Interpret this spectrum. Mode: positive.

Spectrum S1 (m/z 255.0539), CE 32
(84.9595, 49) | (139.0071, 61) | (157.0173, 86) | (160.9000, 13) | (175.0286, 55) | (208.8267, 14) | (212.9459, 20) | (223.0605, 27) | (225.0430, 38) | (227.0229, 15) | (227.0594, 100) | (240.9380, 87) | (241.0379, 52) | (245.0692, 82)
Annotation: Losses from the precursor: CO to 227.0594, CH2O to 225.0430. No formula scored well. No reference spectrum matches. The spectrum may be mixed. RT 7.1 min.

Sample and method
Source: Homo sapiens
Instrument: Thermo Q Exactive HF-X Orbitrap
Study design: Pilot study testing the feasibility of untargeted metabolomics on human seminal plasma from a cohort on environmental effects on sperm and development. Samples are grouped by semen quality and live birth outcome, alongside NIST plasma reference material and pooled QC samples.
Preparation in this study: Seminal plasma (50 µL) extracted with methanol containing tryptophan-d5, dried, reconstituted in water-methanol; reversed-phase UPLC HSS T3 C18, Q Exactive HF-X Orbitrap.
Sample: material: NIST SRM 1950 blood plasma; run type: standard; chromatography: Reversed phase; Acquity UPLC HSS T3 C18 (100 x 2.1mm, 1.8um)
Project: Sperm Environmental Epigenetics and Development Study (SEEDS)
Repository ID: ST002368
